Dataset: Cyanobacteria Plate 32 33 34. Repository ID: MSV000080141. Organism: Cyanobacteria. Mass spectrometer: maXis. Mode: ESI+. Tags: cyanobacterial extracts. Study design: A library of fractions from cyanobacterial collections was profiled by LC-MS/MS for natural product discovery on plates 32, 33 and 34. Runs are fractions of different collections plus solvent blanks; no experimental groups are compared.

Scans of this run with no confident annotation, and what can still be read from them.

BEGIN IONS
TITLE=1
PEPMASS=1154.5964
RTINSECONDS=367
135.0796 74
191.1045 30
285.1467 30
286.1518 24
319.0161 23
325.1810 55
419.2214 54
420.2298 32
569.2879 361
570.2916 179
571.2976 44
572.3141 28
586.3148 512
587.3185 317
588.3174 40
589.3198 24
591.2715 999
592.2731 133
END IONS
Composition C72H84NO12+; not identified further. This ion alone may not settle the call. Much of the strong signal is not assigned to this ion.

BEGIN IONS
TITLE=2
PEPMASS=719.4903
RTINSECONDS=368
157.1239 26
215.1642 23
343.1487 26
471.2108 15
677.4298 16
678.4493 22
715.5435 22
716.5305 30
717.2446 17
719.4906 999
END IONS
Tentative composition C36H72NaO12+. This ion alone may not settle the call.

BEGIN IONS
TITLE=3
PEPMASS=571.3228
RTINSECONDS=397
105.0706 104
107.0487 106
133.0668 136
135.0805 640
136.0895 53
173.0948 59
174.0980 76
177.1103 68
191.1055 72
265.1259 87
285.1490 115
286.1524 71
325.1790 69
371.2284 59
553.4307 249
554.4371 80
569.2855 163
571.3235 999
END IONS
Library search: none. Formula: undetermined. By mass alone: 105.0706 C8H9+.

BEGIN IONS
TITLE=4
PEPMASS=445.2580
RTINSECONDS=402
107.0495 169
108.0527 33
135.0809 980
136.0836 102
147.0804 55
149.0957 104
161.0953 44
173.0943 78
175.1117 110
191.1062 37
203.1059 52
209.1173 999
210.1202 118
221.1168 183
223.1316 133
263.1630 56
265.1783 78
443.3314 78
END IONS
Tentative composition C26H37O6+. Confidence 0.71.
Peak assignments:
  m/z 107.0495 C7H7O+
  m/z 135.0809 C9H11O+
  m/z 147.0804 C10H11O+
  m/z 149.0957 C10H13O+
  m/z 161.0953 C11H13O+
  m/z 175.1117 C12H15O+
  m/z 203.1059 C13H15O2+
  m/z 209.1173 C12H17O3+
  m/z 221.1168 C13H17O3+
  m/z 223.1316 C13H19O3+
  m/z 263.1630 C16H23O3+
  m/z 265.1783 C16H25O3+

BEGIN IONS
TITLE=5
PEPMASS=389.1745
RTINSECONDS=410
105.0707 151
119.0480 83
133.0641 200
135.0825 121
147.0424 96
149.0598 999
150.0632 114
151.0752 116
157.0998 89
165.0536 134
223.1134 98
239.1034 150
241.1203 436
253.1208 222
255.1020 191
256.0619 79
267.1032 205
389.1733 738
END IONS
Tentative composition C25H25O4+. Confidence 0.67.
Peak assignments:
  m/z 105.0707 C8H9+
  m/z 119.0480 C8H7O+
  m/z 133.0641 C9H9O+
  m/z 149.0598 C9H9O2+
  m/z 151.0752 C9H11O2+
  m/z 165.0536 C9H9O3+
  m/z 253.1208 C17H17O2+
  m/z 255.1020 C16H15O3+
  m/z 267.1032 C17H15O3+
  m/z 389.1733 C25H25O4+ precursor

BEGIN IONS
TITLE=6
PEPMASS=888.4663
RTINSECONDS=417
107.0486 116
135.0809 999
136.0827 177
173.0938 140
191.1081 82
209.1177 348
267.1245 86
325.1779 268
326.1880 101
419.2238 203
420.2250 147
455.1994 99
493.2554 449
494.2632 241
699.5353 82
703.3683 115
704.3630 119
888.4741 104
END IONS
Tentative composition C54H66NO10+. This ion alone may not settle the call. Confidence 0.72.
Peak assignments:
  m/z 107.0486 C7H7O+
  m/z 135.0809 C9H11O+
  m/z 209.1177 C12H17O3+
  m/z 325.1779 C21H25O3+
  m/z 420.2250 C19H34NO9+
  m/z 455.1994 C33H27O2+
  m/z 703.3683 C41H53NO9+•
  m/z 888.4741 C54H66NO10+ precursor

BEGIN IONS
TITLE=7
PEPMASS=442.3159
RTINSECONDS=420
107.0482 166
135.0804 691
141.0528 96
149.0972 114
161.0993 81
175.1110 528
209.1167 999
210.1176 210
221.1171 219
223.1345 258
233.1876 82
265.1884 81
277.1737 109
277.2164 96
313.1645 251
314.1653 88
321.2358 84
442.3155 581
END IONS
Tentative composition C24H44NO6+. Confidence 0.73.
Peak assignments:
  m/z 107.0482 C7H7O+
  m/z 135.0804 C9H11O+
  m/z 175.1110 C12H15O+
  m/z 209.1167 C12H17O3+
  m/z 221.1171 C13H17O3+
  m/z 223.1345 C16H17N+•
  m/z 277.2164 C18H29O2+
  m/z 313.1645 C16H25O6+
  m/z 442.3155 C24H44NO6+ precursor

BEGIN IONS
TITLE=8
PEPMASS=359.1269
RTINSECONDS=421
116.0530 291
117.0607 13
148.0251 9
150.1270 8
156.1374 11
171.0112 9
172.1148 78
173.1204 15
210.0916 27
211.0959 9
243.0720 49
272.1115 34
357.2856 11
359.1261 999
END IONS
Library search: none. Formula candidates: C15H23N2O6S+ (91% of fragment height).

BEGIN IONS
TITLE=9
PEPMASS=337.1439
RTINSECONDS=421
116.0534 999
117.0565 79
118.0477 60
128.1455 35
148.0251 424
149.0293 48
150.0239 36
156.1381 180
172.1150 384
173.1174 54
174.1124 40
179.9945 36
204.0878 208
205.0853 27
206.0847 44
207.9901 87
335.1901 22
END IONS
Tentative composition C14H29N2OS3+. Confidence 0.50.
Peak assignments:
  m/z 116.0534 C5H10NS+
  m/z 148.0251 C5H10NS2+
  m/z 156.1381 C9H18NO+
  m/z 172.1150 C9H18NS+
  m/z 204.0878 C9H18NS2+

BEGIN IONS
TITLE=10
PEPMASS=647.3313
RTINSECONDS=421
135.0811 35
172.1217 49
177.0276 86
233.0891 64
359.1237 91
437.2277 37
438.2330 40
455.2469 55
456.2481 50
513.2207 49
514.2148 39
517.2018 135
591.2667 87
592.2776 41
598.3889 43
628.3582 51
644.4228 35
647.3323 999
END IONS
Tentative composition C33H53NaO9P+. This ion alone may not settle the call. Confidence 0.70.
Peak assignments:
  m/z 135.0811 C9H11O+
  m/z 177.0276 C4H11NaO4P+
  m/z 513.2207 C23H39NaO9P+
  m/z 591.2667 C29H45NaO9P+ (loss of C4H8)
  m/z 592.2776 C29H46NaO9P+•
  m/z 647.3323 C33H53NaO9P+ precursor

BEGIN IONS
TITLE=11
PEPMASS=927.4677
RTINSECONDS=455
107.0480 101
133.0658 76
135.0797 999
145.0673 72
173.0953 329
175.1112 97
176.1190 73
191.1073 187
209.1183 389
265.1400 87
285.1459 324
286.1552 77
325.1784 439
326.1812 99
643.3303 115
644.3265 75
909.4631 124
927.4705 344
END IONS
Tentative composition C57H67O11+. Confidence 0.55.
Peak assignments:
  m/z 107.0480 C7H7O+
  m/z 133.0658 C9H9O+
  m/z 135.0797 C9H11O+
  m/z 173.0953 C12H13O+
  m/z 175.1112 C12H15O+
  m/z 191.1073 C12H15O2+
  m/z 209.1183 C12H17O3+
  m/z 325.1784 C21H25O3+
  m/z 643.3303 C39H47O8+
  m/z 927.4705 C57H67O11+ precursor

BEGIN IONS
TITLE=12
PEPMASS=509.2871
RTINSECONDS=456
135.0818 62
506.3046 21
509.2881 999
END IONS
Tentative composition C29H42NaO6+. A better scan would help confirm this.

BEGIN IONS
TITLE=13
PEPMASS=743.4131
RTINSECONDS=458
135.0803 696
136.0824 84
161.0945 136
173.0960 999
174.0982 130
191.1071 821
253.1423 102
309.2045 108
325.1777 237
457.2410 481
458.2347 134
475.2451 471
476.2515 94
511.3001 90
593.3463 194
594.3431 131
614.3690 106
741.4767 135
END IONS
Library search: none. Formula: undetermined. Losses from the precursor: C5H7NO3 to 614.3690.

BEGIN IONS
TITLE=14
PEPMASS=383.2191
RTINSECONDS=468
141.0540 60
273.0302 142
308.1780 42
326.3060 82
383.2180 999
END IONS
Tentative composition C22H32NaO4+.

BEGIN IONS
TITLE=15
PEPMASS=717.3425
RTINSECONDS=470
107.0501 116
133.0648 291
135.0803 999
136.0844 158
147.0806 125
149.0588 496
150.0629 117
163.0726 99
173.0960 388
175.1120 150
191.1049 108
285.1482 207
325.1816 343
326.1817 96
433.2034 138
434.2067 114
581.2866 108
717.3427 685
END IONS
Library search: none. Formula: undetermined. By mass alone: 107.0501 C7H7O+.

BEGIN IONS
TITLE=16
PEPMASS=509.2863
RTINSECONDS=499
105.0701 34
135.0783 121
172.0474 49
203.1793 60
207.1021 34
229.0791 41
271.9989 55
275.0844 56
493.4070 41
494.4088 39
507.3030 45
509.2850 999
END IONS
Tentative composition C29H42NaO6+. This ion alone may not settle the call.

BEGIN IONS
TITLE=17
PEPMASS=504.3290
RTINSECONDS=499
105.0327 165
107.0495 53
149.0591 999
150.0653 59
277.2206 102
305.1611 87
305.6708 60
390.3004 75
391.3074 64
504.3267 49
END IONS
Composition C29H46NO6+; not identified further. A better scan would help confirm this. Confidence 0.91.
Peak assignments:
  m/z 105.0327 C7H5O+
  m/z 107.0495 C7H7O+
  m/z 149.0591 C9H9O2+
  m/z 390.3004 C24H40NO3+
  m/z 504.3267 C29H46NO6+ precursor

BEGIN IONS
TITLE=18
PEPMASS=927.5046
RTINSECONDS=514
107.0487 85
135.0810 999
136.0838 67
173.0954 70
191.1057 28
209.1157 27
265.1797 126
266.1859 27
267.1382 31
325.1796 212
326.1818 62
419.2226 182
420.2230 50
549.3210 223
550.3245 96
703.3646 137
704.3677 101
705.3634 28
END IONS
Tentative composition C54H67N6O8+. Confidence 0.56.
Peak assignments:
  m/z 107.0487 C7H7O+
  m/z 135.0810 C9H11O+
  m/z 173.0954 C12H13O+
  m/z 265.1797 C16H25O3+
  m/z 325.1796 C21H25O3+

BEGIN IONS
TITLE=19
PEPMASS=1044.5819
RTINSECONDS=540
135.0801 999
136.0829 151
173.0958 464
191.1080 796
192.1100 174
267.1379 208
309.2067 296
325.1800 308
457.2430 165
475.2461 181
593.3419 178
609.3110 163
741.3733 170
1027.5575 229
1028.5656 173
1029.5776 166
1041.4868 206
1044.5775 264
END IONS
Likely formula C63H78O12 ([M+NH4]+, ion C63H82NO12+). Confidence 0.73.
Peak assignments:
  m/z 135.0801 C9H11O+
  m/z 173.0958 C12H13O+
  m/z 267.1379 C18H19O2+
  m/z 309.2067 C18H29O4+
  m/z 325.1800 C21H25O3+
  m/z 457.2430 C23H37O9+
  m/z 475.2461 C30H35O5+
  m/z 593.3419 C43H45O2+
  m/z 1027.5575 C63H79O12+ (loss of NH3)
  m/z 1028.5656 C63H80O12+•
  m/z 1044.5775 C63H82NO12+ precursor

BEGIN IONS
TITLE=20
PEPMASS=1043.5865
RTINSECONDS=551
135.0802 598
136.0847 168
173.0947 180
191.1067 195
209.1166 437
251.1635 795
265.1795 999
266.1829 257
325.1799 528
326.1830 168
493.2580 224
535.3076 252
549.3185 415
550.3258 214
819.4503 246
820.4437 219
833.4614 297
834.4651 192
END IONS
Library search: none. Formula: undetermined.

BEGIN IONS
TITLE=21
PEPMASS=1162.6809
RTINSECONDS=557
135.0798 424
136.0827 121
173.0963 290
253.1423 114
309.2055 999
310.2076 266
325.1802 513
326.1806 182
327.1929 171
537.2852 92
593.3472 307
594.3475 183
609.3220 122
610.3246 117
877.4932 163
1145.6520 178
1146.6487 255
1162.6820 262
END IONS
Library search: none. Formula: undetermined. Losses from the precursor: NH3 to 1145.6520.

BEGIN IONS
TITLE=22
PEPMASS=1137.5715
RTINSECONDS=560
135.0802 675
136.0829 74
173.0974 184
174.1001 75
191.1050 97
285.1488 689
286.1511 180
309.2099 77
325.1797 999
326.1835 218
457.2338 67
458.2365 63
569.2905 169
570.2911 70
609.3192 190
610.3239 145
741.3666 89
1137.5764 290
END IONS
Likely formula C72H80O12 ([M+H]+, ion C72H81O12+). Confidence 0.78.
Peak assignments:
  m/z 135.0802 C9H11O+
  m/z 285.1488 C18H21O3+
  m/z 325.1797 C21H25O3+
  m/z 741.3666 C44H53O10+
  m/z 1137.5764 C72H81O12+ precursor

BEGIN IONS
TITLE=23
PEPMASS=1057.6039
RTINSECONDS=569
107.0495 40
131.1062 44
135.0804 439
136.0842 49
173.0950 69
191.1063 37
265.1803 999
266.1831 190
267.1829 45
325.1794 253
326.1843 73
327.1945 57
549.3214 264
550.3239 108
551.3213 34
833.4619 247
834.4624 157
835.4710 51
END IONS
Likely formula C65H84O12 ([M+H]+, ion C65H85O12+). Likely class: Benzene and substituted derivatives. Confidence 0.84.
Peak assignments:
  m/z 107.0495 C7H7O+
  m/z 131.1062 C7H15O2+
  m/z 135.0804 C9H11O+
  m/z 173.0950 C12H13O+
  m/z 265.1803 C16H25O3+
  m/z 325.1794 C21H25O3+
  m/z 327.1945 C21H27O3+
  m/z 833.4619 C52H65O9+
Structure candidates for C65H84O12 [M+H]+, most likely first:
  CCCCOCC(O)COc1ccc(C(C)(C)c2ccc(OCC(O)COc3ccc(C(C)(C)c4ccc(OCC(O)COc5ccc(C(C)(C)c6ccc(OCC(O)COCCCC)cc6)cc5)cc4)cc3)cc2)cc1 (in silico) (14%)
  CC(C)COCC(O)COc1ccc(C(C)(C)c2ccc(OCC(O)COc3ccc(C(C)(C)c4ccc(OCC(O)COc5ccc(C(C)(C)c6ccc(OCC(O)COCC(C)C)cc6)cc5)cc4)cc3)cc2)cc1 (in silico) (7%)
  other (79%)

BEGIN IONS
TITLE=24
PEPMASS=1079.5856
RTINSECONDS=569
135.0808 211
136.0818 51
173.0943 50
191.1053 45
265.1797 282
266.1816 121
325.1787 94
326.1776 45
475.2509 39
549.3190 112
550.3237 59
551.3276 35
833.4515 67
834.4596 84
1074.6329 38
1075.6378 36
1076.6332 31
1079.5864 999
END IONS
Likely formula C65H84O12 ([M+Na]+, ion C65H84NaO12+). Likely class: Benzene and substituted derivatives. This ion alone may not settle the call. Confidence 0.78.
Peak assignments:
  m/z 135.0808 C9H11O+
  m/z 173.0943 C10H14NaO+
  m/z 265.1797 C16H25O3+
  m/z 833.4515 C48H65O12+
  m/z 834.4596 C48H66O12+•
  m/z 1079.5864 C65H84NaO12+ precursor

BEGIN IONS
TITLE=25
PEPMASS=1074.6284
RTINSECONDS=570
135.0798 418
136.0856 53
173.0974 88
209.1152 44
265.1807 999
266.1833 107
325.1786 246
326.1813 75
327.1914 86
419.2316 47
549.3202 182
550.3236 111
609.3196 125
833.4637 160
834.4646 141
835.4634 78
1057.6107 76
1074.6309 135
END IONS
Tentative composition C65H88NO12+. This ion alone may not settle the call. Confidence 0.81.
Peak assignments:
  m/z 135.0798 C9H11O+
  m/z 265.1807 C16H25O3+
  m/z 325.1786 C21H25O3+
  m/z 609.3196 C39H45O6+
  m/z 833.4637 C52H65O9+
  m/z 834.4646 C52H66O9+•
  m/z 835.4634 C48H67O12+
  m/z 1074.6309 C65H88NO12+ precursor
